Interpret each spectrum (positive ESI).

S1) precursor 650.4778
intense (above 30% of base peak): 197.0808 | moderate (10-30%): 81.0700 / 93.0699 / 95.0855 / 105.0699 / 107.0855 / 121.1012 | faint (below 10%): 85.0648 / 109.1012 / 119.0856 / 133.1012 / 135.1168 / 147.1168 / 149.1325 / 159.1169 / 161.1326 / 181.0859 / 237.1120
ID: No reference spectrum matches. Ranked ion formulas (unconfirmed): C41H64NO5+ (score 0.67, explains 100%); C34H69NO8P+ (score 0.10, explains 100%). Under C41H64NO5+: peaks explained: 237.1120 C13H17O4+, 197.0808 C10H13O4+, 181.0859 C10H13O3+, 161.1326 C12H17+, 159.1169 C12H15+, 149.1325 C11H17+, 147.1168 C11H15+, 135.1168 C10H15+, 119.0856 C9H11+, 109.1012 C8H13+, 107.0855 C8H11+, 105.0699 C8H9+, 95.0855 C7H11+, 93.0699 C7H9+, 85.0648 C5H9O+, 81.0700 C6H9+. RT 10.5 min.

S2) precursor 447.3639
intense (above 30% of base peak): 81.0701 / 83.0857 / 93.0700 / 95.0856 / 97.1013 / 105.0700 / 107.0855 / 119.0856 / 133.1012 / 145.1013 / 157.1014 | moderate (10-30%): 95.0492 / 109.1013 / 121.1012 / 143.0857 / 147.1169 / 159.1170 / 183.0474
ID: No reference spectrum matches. Ranked ion formulas (unconfirmed): C32H47O+ (score 0.41, explains 96%). Small ions: 159.1170 C12H15+, 157.1014 C12H13+, 147.1169 C11H15+, 145.1013 C11H13+, 143.0857 C11H11+, 119.0856 C9H11+, 109.1013 C8H13+, 107.0855 C8H11+, 105.0700 C8H9+, 97.1013 C7H13+, 95.0856 C7H11+, 95.0492 C6H7O+, 93.0700 C7H9+, 83.0857 C6H11+, 81.0701 C6H9+. RT 10.6 min.

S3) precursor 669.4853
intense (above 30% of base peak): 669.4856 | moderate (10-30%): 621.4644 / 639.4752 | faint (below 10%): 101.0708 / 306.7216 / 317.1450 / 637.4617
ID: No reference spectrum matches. Formula: undetermined. Precursor loses CH2O to 639.4752. Small ions: 101.0708 C4H9N2O+. RT 10.6 min.

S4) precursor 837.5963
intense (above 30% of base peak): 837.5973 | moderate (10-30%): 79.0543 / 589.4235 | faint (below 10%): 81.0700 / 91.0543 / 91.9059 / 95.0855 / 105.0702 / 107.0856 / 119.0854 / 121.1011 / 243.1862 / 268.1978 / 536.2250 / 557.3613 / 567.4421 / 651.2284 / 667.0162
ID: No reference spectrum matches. Formula: undetermined. Small ions: 119.0854 C9H11+, 107.0856 C8H11+, 105.0702 C8H9+, 95.0855 C7H11+, 91.0543 C7H7+, 81.0700 C6H9+, 79.0543 C6H7+. Possible markers: 91.0543 (benzyl or tropylium). RT 10.6 min.

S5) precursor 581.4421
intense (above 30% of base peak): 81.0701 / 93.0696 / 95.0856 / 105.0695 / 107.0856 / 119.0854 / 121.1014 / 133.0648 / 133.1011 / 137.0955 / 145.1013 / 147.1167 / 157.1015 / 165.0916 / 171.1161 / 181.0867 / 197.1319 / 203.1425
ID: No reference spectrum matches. Ranked ion formulas (unconfirmed): C34H61O7+ (score 0.80, explains 87%). The first would be C34H60O7 as [M+H]+. Under C34H61O7+: assigned ions: 203.1425 C14H19O+, 197.1319 C15H17+, 181.0867 C10H13O3+, 171.1161 C13H15+, 165.0916 C10H13O2+, 157.1015 C12H13+, 147.1167 C11H15+, 145.1013 C11H13+, 137.0955 C9H13O+, 133.0648 C9H9O+, 119.0854 C9H11+, 107.0856 C8H11+, 105.0695 C8H9+, 95.0856 C7H11+, 93.0696 C7H9+, 81.0701 C6H9+. RT 10.6 min.

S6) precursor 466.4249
intense (above 30% of base peak): 119.0856 [C9H11+] / 133.1012 / 135.1168 [C10H15+] / 175.1483 [C13H19+] / 193.1588 [C13H21O+] | moderate (10-30%): 81.0701 [C6H9+] / 93.0702 [C7H9+] / 95.0856 [C7H11+] / 105.0699 [C8H9+] / 107.0855 [C8H11+] | faint (below 10%): 83.0856 [C6H11+] / 91.0543 [C7H7+] / 109.1014 [C8H13+] / 121.1013 / 123.1167 [C9H15+] / 137.0960 [C9H13O+] / 147.1165 [C11H15+] / 182.1178 [C10H16NO2+]
ID: Likely formula C29H52O3 ([M+NH4]+, ion C29H56NO3+). Estimated probability 0.78. RT 10.7 min.
Structure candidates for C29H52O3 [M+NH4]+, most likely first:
CCCCCCCCCCCCCCCC(=O)OC1CC(C)=C(CCC(C)=O)C(C)(C)C1 (in silico) 0.11
none of these 0.89

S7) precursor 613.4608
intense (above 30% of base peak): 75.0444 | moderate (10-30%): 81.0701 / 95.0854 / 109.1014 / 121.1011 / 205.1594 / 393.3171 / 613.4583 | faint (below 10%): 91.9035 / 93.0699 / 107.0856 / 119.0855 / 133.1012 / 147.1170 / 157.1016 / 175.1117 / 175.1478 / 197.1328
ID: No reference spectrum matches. Ranked ion formulas (unconfirmed): C42H61O3+ (score 0.31, explains 91%). Small ions: 157.1016 C12H13+, 147.1170 C11H15+, 119.0855 C9H11+, 109.1014 C8H13+, 107.0856 C8H11+, 95.0854 C7H11+, 93.0699 C7H9+, 81.0701 C6H9+, 75.0444 C3H7O2+. RT 10.7 min.

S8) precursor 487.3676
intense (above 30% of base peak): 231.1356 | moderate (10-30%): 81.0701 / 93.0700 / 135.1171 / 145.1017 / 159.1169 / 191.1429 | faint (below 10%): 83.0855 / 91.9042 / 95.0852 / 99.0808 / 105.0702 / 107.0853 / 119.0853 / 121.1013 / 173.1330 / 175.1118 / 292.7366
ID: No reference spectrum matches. Formula: undetermined. Small ions: 173.1330 C13H17+, 159.1169 C12H15+, 145.1017 C11H13+, 135.1171 C10H15+, 119.0853 C9H11+, 107.0853 C8H11+, 105.0702 C8H9+, 99.0808 C6H11O+, 95.0852 C7H11+, 93.0700 C7H9+, 83.0855 C6H11+, 81.0701 C6H9+. RT 10.7 min.

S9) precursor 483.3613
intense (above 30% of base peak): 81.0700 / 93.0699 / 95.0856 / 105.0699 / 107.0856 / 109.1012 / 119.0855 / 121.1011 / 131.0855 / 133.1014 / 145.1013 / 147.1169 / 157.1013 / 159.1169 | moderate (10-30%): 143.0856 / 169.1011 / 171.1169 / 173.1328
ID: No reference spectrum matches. Ranked ion formulas (unconfirmed): C35H47O+ (score 0.59, explains 100%). Under C35H47O+: peaks explained: 173.1328 C13H17+, 171.1169 C13H15+, 169.1011 C13H13+, 159.1169 C12H15+, 157.1013 C12H13+, 147.1169 C11H15+, 145.1013 C11H13+, 143.0856 C11H11+, 131.0855 C10H11+, 119.0855 C9H11+, 109.1012 C8H13+, 107.0856 C8H11+, 105.0699 C8H9+, 95.0856 C7H11+, 93.0699 C7H9+, 81.0700 C6H9+. RT 10.7 min.

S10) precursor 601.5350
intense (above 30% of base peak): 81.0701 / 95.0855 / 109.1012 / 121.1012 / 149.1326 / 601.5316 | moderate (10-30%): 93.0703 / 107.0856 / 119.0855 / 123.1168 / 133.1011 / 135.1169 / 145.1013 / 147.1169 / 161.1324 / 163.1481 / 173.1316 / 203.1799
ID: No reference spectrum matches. Ranked ion formulas (unconfirmed): C43H69O+ (score 0.87, explains 96%). The first would be C43H68O as [M+H]+. Under C43H69O+: main product ions: 203.1799 C15H23+, 173.1316 C13H17+, 163.1481 C12H19+, 161.1324 C12H17+, 149.1326 C11H17+, 147.1169 C11H15+, 145.1013 C11H13+, 135.1169 C10H15+, 123.1168 C9H15+, 119.0855 C9H11+, 109.1012 C8H13+, 107.0856 C8H11+, 95.0855 C7H11+, 93.0703 C7H9+, 81.0701 C6H9+. RT 10.7 min.

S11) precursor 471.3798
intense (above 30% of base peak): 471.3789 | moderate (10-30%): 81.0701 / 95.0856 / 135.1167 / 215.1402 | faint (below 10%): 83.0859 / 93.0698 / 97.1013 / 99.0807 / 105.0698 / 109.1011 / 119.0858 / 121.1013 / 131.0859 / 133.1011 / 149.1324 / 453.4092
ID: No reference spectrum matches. Formula: undetermined. Small ions: 149.1324 C11H17+, 135.1167 C10H15+, 131.0859 C10H11+, 119.0858 C9H11+, 109.1011 C8H13+, 105.0698 C8H9+, 99.0807 C6H11O+, 97.1013 C7H13+, 95.0856 C7H11+, 93.0698 C7H9+, 83.0859 C6H11+, 81.0701 C6H9+. RT 10.7 min.

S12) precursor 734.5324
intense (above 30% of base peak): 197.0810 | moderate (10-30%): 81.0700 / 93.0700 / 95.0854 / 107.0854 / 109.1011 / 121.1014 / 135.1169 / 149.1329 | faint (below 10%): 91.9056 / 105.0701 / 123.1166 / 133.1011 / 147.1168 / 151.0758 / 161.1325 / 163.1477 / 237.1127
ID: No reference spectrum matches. Ranked ion formulas (unconfirmed): C39H77NO9P+ (score 0.65, explains 96%); C41H72N3O8+ (score 0.33, explains 96%). The first would be C39H76NO9P as [M+H]+. Under C39H77NO9P+: main product ions: 237.1127 C13H17O4+, 197.0810 C10H13O4+, 163.1477 C12H19+, 161.1325 C12H17+, 151.0758 C9H11O2+, 149.1329 C11H17+, 147.1168 C11H15+, 135.1169 C10H15+, 123.1166 C9H15+, 109.1011 C8H13+, 107.0854 C8H11+, 105.0701 C8H9+, 95.0854 C7H11+, 93.0700 C7H9+, 81.0700 C6H9+. RT 10.8 min.

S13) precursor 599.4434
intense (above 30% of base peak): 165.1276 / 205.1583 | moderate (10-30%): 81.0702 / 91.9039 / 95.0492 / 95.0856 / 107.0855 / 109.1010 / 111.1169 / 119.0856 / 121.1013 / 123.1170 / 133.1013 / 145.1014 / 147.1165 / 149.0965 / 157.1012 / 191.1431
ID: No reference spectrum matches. Ranked ion formulas (unconfirmed): C34H64O6P+ (score 0.52, explains 95%); C36H59N2O5+ (score 0.16, explains 95%). The first would be C34H63O6P as [M+H]+. Under C34H64O6P+: fragment formulas: 205.1583 C14H21O+, 191.1431 C13H19O+, 165.1276 C11H17O+, 157.1012 C12H13+, 149.0965 C10H13O+, 147.1165 C11H15+, 145.1014 C11H13+, 123.1170 C9H15+, 119.0856 C9H11+, 111.1169 C8H15+, 109.1010 C8H13+, 107.0855 C8H11+, 95.0856 C7H11+, 95.0492 C6H7O+, 81.0702 C6H9+. RT 10.8 min.

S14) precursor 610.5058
intense (above 30% of base peak): 279.2319 [C18H31O2+] | moderate (10-30%): 81.0701 [C6H9+] / 95.0854 [C7H11+] / 109.1013 [C8H13+] / 119.0859 [C9H11+] / 121.1014 / 123.1168 [C9H15+] / 135.1168 [C10H15+] / 169.1224 [C10H17O2+] / 261.2213 [C18H29O+] / 297.2443 [C21H31N+•] | faint (below 10%): 83.0856 [C6H11+] / 93.0698 [C7H9+] / 97.1014 [C7H13+] / 107.0856 [C8H11+] / 153.1277 [C10H17O+] / 251.2375 [C17H31O+] / 448.4984
ID: Ion formula probably C36H68NO6+. Estimated probability 0.69. RT 10.8 min.

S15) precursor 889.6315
intense (above 30% of base peak): 889.6310 [C57H86NaO6+ precursor] | moderate (10-30%): 93.0699 [C7H9+] / 587.4118 [C39H55O4+] / 611.4147 | faint (below 10%): 79.0545 [C6H7+] / 81.0702 [C6H9+] / 91.0541 [C7H7+] / 91.9048 / 95.0856 [C7H11+] / 105.0702 [C8H9+] / 107.0854 [C8H11+] / 109.1012 [C8H13+] / 119.0852 [C9H11+] / 121.1011 / 131.0856 [C10H11+] / 135.1173 [C10H15+] / 565.4274 [C37H57O4+] / 641.4561
ID: Ion formula probably C57H86NaO6+. RT 11.0 min.

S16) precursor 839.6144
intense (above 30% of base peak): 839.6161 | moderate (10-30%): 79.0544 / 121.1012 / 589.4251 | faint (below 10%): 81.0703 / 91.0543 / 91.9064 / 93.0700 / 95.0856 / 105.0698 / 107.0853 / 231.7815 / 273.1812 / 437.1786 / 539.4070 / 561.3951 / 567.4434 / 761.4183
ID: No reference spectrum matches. Formula: undetermined. Small ions: 107.0853 C8H11+, 105.0698 C8H9+, 95.0856 C7H11+, 93.0700 C7H9+, 91.0543 C7H7+, 81.0703 C6H9+, 79.0544 C6H7+. Possible markers: 91.0543 (benzyl or tropylium). RT 11.0 min.

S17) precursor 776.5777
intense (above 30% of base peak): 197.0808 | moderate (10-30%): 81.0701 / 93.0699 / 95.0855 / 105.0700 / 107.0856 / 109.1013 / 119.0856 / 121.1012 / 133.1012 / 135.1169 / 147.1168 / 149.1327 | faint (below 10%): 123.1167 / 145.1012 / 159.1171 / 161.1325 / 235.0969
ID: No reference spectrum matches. Formula: undetermined. Small ions: 161.1325 C12H17+, 159.1171 C12H15+, 149.1327 C11H17+, 147.1168 C11H15+, 145.1012 C11H13+, 135.1169 C10H15+, 123.1167 C9H15+, 119.0856 C9H11+, 109.1013 C8H13+, 107.0856 C8H11+, 105.0700 C8H9+, 95.0855 C7H11+, 93.0699 C7H9+, 81.0701 C6H9+. RT 11.0 min.

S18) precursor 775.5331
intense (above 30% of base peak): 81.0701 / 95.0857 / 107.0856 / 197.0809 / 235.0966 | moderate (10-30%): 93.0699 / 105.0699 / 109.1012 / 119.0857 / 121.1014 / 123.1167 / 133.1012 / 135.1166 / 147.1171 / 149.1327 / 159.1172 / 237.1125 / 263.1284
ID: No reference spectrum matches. Formula: undetermined. Small ions: 159.1172 C12H15+, 149.1327 C11H17+, 147.1171 C11H15+, 135.1166 C10H15+, 123.1167 C9H15+, 119.0857 C9H11+, 109.1012 C8H13+, 107.0856 C8H11+, 105.0699 C8H9+, 95.0857 C7H11+, 93.0699 C7H9+, 81.0701 C6H9+. RT 11.1 min.

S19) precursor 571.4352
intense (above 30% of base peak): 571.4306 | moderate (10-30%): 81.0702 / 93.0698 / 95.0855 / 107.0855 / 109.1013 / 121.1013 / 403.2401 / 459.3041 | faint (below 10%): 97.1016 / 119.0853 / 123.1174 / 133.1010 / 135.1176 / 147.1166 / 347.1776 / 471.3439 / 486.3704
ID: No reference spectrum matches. Formula: undetermined. Small ions: 147.1166 C11H15+, 123.1174 C9H15+, 119.0853 C9H11+, 109.1013 C8H13+, 107.0855 C8H11+, 97.1016 C7H13+, 95.0855 C7H11+, 93.0698 C7H9+, 81.0702 C6H9+. RT 11.1 min.

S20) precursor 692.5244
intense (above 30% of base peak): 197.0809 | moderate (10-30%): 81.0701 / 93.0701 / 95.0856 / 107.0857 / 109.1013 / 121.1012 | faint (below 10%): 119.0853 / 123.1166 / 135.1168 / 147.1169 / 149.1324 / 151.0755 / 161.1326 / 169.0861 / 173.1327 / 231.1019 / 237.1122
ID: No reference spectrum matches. Ranked ion formulas (unconfirmed): C44H70NO5+ (score 0.48, explains 100%); C37H75NO8P+ (score 0.40, explains 100%). Small ions: 173.1327 C13H17+, 161.1326 C12H17+, 149.1324 C11H17+, 147.1169 C11H15+, 135.1168 C10H15+, 123.1166 C9H15+, 119.0853 C9H11+, 109.1013 C8H13+, 107.0857 C8H11+, 95.0856 C7H11+, 93.0701 C7H9+, 81.0701 C6H9+. RT 11.1 min.

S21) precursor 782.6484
intense (above 30% of base peak): 81.0701 [C6H9+] / 95.0855 [C7H11+] / 107.0856 [C8H11+] / 109.1012 [C8H13+] / 121.1011 / 151.0754 [C9H11O2+] / 189.0910 [C12H13O2+] / 191.1067 [C12H15O2+] | moderate (10-30%): 93.0700 [C7H9+] / 105.0701 [C8H9+] / 119.0856 [C9H11+] / 123.1171 [C9H15+] / 135.1171 [C10H15+] / 147.1166 [C11H15+] / 149.1324 [C11H17+] / 161.1327 [C12H17+] / 175.1483 [C13H19+] / 217.1221 [C14H17O2+]
ID: Ion formula probably C53H84NO3+. Estimated probability 0.61. RT 11.1 min.
Structure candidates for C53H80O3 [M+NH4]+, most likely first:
CC(C)=CCCC(C)=CCCC(C)=CCCC(C)=CCCC(C)=CCCC(C)=CCCC(C)=CCCC(C)=CC(O)CC(C)=CCC1=CC(=O)C(C)=C(C)C1=O 0.10
none of these 0.90

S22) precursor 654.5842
intense (above 30% of base peak): 81.0701 [C6H9+] / 93.0701 [C7H9+] / 95.0855 [C7H11+] / 109.1012 [C8H13+] / 121.1014 / 149.1329 [C11H17+] | moderate (10-30%): 83.0858 [C6H11+] / 105.0700 [C8H9+] / 107.0855 [C8H11+] / 115.0755 [C6H11O2+] / 119.0856 [C9H11+] / 123.1167 [C9H15+] / 133.1015 / 135.1171 [C10H15+] / 145.1015 [C11H13+] / 147.1172 [C11H15+] / 161.1324 [C12H17+] / 163.1480 [C12H19+]
ID: Ion formula probably C43H76NO3+. Estimated probability 0.61. RT 11.1 min.

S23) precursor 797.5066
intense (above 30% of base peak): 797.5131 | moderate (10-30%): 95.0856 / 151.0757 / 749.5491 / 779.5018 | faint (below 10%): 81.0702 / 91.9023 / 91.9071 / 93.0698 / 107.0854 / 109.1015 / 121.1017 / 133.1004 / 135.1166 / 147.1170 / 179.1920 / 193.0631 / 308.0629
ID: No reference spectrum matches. Formula: undetermined. Small ions: 151.0757 C9H11O2+, 147.1170 C11H15+, 135.1166 C10H15+, 109.1015 C8H13+, 107.0854 C8H11+, 95.0856 C7H11+, 93.0698 C7H9+, 81.0702 C6H9+. RT 11.2 min.

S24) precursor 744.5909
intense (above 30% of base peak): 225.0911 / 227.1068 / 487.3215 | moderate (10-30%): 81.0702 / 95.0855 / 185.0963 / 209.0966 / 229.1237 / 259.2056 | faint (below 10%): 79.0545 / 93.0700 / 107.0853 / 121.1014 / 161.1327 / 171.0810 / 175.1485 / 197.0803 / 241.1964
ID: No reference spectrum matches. Formula: undetermined. Small ions: 161.1327 C12H17+, 107.0853 C8H11+, 95.0855 C7H11+, 93.0700 C7H9+, 81.0702 C6H9+, 79.0545 C6H7+. RT 11.2 min.

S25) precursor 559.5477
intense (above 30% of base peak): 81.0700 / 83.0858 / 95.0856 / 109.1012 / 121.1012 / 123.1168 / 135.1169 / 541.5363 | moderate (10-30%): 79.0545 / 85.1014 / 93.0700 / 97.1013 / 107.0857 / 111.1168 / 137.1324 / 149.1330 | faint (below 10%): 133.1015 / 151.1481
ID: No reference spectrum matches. Formula: undetermined. Precursor loses H2O to 541.5363. Small ions: 151.1481 C11H19+, 149.1330 C11H17+, 137.1324 C10H17+, 135.1169 C10H15+, 123.1168 C9H15+, 111.1168 C8H15+, 109.1012 C8H13+, 107.0857 C8H11+, 97.1013 C7H13+, 95.0856 C7H11+, 93.0700 C7H9+, 85.1014 C6H13+, 83.0858 C6H11+, 81.0700 C6H9+, 79.0545 C6H7+. RT 11.2 min.

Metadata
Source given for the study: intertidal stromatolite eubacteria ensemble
Mass spectrometer: Q Exactive
Preparation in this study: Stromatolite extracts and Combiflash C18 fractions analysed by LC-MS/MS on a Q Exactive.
Run details: setting: intertidal pool
Dataset: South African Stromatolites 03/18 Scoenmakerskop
